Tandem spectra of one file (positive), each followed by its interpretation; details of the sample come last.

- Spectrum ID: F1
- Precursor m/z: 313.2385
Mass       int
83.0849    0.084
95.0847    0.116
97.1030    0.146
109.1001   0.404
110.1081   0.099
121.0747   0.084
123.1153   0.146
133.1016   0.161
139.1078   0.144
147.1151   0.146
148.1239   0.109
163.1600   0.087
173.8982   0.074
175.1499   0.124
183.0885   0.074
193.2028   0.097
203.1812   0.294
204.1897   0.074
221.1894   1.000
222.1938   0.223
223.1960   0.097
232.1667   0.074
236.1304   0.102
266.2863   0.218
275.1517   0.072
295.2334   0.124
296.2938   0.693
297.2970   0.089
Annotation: Best ion formula, uncertain: C18H33O4+. A better scan would help confirm this. RT 444 s.

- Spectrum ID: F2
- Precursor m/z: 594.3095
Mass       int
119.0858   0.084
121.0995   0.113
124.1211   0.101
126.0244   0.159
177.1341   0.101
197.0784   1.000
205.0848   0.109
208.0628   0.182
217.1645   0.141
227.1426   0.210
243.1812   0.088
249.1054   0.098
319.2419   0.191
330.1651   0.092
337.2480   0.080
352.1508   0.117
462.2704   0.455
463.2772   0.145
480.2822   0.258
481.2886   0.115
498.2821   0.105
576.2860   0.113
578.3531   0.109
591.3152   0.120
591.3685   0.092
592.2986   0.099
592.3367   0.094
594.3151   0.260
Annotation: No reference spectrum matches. No confident formula. Fragments with one fitting formula: 119.0858 C9H11+. RT 447 s.

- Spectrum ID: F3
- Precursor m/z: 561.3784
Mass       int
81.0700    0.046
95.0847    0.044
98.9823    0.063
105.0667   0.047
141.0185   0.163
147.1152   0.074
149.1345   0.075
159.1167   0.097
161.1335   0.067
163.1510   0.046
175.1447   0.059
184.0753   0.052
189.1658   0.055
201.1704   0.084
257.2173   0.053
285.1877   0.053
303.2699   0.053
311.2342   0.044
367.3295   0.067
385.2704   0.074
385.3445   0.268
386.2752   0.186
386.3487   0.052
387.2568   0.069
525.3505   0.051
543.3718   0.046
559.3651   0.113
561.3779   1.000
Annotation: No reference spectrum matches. No confident formula. Fragments with one fitting formula: 159.1167 C12H15+, 141.0185 C6H5O4+, 81.0700 C6H9+. RT 448 s.

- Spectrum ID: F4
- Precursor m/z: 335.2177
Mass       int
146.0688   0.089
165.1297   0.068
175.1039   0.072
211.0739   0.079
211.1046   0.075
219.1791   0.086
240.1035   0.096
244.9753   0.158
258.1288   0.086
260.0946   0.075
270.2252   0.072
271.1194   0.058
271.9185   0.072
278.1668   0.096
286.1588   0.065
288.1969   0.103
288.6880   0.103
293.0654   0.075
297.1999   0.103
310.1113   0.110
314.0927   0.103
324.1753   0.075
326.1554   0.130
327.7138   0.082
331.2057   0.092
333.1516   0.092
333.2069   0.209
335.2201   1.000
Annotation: Best ion formula, uncertain: C18H32NaO4+. Another ion of the same compound would help confirm this. RT 448 s.

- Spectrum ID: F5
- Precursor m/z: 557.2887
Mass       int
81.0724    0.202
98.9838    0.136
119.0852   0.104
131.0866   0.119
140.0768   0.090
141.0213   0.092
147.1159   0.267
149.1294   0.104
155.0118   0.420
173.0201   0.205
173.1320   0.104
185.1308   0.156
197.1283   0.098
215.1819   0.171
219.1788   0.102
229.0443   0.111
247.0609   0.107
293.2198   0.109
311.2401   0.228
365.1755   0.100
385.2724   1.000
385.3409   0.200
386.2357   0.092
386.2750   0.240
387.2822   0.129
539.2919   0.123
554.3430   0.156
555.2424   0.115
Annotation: Best ion formula, uncertain: C28H46O9P+. A better scan would help confirm this. RT 449 s.

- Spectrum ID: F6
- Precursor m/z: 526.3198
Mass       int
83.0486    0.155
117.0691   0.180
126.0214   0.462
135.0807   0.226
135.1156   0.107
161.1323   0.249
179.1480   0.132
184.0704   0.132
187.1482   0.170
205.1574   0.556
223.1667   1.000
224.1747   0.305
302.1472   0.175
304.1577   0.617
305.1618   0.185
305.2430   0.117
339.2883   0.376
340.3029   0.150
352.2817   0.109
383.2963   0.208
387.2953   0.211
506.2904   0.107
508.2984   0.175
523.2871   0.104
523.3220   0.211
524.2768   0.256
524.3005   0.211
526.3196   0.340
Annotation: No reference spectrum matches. No confident formula. Fragments with one fitting formula: 161.1323 C12H17+, 135.0807 C9H11O+. RT 449 s.

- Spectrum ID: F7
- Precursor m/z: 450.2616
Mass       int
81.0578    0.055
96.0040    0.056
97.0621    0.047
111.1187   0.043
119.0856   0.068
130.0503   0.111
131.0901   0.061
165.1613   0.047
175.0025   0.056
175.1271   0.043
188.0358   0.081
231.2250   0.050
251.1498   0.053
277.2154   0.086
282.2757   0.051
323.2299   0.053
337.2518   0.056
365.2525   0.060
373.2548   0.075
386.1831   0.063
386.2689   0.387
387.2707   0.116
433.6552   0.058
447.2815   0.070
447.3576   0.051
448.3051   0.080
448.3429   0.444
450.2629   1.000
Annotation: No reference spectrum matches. No confident formula. Fragments with one fitting formula: 130.0503 C5H8NO3+, 119.0856 C9H11+. RT 469 s.

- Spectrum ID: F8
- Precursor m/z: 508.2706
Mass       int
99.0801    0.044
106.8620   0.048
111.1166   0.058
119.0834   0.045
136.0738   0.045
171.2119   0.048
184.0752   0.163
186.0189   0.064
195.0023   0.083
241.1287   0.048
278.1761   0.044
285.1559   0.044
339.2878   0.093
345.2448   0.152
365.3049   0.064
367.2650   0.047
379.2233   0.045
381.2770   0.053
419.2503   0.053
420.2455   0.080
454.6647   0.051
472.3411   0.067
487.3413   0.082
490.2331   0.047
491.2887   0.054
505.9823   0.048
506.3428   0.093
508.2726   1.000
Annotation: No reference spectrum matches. No confident formula. Fragments with one fitting formula: 111.1166 C8H15+, 99.0801 C6H11O+. RT 470 s.

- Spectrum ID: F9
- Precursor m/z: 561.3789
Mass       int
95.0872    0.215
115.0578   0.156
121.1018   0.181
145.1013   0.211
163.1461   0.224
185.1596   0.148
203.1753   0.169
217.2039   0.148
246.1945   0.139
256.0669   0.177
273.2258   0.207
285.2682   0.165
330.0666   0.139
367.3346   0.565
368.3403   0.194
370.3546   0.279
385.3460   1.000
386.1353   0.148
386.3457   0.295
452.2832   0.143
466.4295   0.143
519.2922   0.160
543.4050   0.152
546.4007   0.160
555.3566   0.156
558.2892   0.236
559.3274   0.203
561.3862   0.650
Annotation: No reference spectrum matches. No confident formula. Losses from the precursor: C6H8O6 to 385.3460. Fragments with one fitting formula: 145.1013 C11H13+, 121.1018 C9H13+. RT 472 s.

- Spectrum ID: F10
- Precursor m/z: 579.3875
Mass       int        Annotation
81.0693    0.046      C6H9+
123.1158   0.053
133.1034   0.048
135.1132   0.047
141.0204   0.154
145.1026   0.049
174.1370   0.050
177.0377   0.083
201.1591   0.051
203.1437   0.048      C14H19O+
205.1575   0.077
213.1635   0.050      C16H21+
241.1954   0.070      C18H25+
255.2067   0.061
257.2285   0.061
259.2162   0.072
311.2395   0.056
315.2979   0.070
367.3365   0.407      C27H43+
368.3429   0.127
369.3488   0.063
385.3453   1.000      C27H45O+
386.3500   0.279
403.2791   0.061
531.7124   0.046
576.3585   0.126
577.3642   0.076
577.4133   0.093
Annotation: Ion C33H55O8+, likely [M+H]+ of C33H54O8; structure open. Class: Steroids and steroid derivatives. A better scan would help confirm this. Estimated probability 0.75. RT 473 s.

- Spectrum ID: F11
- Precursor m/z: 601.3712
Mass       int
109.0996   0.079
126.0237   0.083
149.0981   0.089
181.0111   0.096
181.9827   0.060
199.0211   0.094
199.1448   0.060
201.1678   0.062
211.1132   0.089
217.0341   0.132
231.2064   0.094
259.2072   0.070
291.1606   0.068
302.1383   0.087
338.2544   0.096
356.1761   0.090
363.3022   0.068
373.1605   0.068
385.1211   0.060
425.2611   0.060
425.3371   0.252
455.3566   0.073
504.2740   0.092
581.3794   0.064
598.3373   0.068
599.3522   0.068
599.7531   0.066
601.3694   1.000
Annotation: Ion formula C33H54NaO8+; adduct and structure open. Another ion of the same compound would help confirm this. RT 473 s.

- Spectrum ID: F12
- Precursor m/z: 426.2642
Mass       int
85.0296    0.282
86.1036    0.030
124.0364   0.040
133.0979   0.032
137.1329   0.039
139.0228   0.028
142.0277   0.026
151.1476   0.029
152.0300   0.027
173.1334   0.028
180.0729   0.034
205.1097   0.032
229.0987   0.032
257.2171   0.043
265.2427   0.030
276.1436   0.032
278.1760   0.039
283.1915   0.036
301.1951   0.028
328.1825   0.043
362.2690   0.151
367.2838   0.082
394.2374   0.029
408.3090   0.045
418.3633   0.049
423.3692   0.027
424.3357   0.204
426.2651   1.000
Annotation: Best ion formula, uncertain: C21H41NNaO4S+. Another ion of the same compound would help confirm this. RT 488 s.

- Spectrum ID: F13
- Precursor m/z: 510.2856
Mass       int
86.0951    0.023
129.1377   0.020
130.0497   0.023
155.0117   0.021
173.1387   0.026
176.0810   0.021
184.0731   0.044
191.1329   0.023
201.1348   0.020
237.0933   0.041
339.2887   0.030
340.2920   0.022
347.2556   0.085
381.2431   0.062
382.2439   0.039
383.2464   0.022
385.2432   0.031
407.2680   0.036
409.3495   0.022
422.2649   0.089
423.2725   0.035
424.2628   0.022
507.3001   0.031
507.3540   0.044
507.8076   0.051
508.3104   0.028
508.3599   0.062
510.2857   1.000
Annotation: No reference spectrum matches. No confident formula. Losses from the precursor: C5H7NO3 to 381.2431. Fragments with one fitting formula: 130.0497 C5H8NO3+. RT 493 s.

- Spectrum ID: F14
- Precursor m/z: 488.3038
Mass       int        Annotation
76.0206    0.091
79.0560    0.082
109.1008   0.114      C8H13+
118.0348   0.199
127.1106   0.089
130.0491   0.290      C5H8NO3+
137.1347   0.099
157.1048   0.112      C9H17S+
164.0364   0.203
167.1440   0.106      C11H19O+
169.1195   0.093
197.1361   0.110      C12H21S+
224.1669   0.085
233.2292   0.135
261.2160   0.110
275.2760   0.085
279.2320   0.526      C18H31O2+
313.2845   0.123
318.3178   0.095
325.2767   1.000      C23H35N+•
326.2749   0.186
354.2418   0.085      C23H32NO2+
398.2867   0.104
414.2724   0.118
442.2647   0.203
469.2800   0.085
485.3431   0.152
485.7999   0.095
Annotation: Best ion formula, uncertain: C25H46NO6S+. Estimated probability 0.86. RT 493 s.

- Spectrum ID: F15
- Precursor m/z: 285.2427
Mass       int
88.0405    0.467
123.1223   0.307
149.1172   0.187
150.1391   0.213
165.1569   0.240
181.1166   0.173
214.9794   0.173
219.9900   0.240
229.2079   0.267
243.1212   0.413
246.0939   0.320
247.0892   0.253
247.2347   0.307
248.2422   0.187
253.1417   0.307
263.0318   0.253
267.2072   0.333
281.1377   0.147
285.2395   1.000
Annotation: Best ion formula, uncertain: C17H33O3+. A better scan would help confirm this. RT 499 s.

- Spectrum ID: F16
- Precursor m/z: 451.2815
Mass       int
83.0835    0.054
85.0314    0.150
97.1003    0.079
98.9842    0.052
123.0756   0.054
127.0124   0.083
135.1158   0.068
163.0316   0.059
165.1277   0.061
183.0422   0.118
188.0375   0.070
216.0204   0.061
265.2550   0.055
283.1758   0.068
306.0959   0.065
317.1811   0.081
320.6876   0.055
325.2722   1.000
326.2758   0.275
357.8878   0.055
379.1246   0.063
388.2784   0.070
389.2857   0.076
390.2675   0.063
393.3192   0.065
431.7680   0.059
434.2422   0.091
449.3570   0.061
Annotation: Best ion formula, uncertain: C22H44O7P+. RT 510 s.

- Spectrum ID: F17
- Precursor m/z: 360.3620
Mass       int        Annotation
117.0719   0.062
119.0859   1.000      C9H11+
120.0912   0.082
121.1000   0.041
240.2676   0.165
241.2733   0.049
242.2819   0.064
360.3630   0.949      precursor
Annotation: Ion formula C25H46N+; adduct and structure open. A better scan would help confirm this. Estimated probability 0.97. RT 538 s.

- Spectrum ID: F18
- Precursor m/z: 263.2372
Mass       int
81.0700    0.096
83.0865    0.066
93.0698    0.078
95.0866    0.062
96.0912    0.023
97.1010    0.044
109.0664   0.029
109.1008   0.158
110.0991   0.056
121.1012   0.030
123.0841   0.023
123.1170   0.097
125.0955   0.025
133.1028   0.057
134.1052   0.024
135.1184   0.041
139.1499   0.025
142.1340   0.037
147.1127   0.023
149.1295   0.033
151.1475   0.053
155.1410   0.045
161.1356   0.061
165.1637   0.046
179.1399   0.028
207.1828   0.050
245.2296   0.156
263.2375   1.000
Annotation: Ion formula C18H31O+; adduct and structure open. A better scan would help confirm this. RT 539 s.

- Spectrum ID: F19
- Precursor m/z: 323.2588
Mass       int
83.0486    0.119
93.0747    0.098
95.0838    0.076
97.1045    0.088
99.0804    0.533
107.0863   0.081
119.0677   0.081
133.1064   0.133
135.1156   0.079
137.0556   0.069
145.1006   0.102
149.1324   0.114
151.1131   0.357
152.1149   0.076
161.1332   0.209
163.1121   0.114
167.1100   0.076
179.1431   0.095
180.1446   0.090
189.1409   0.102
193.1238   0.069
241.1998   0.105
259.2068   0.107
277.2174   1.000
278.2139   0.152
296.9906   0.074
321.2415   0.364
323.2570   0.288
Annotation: Ion C20H35O3+, likely [M+H]+ of C20H34O3; structure open. RT 583 s.

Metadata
Sample origin: Mus musculus
Mass spectrometer: maXis
Study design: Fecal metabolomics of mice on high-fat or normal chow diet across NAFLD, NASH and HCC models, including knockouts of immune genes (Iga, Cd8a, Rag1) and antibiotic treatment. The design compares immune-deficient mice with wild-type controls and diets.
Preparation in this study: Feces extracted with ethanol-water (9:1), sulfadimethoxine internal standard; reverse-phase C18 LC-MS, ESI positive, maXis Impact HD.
Extract: ethanol-water (9:1)
Health: NASH, obesity, ABX
Material: feces
Method: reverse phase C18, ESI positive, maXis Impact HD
Treatment: high-fat diet
Time: 6 months
Strain: C57Bl/6
Antibiotics: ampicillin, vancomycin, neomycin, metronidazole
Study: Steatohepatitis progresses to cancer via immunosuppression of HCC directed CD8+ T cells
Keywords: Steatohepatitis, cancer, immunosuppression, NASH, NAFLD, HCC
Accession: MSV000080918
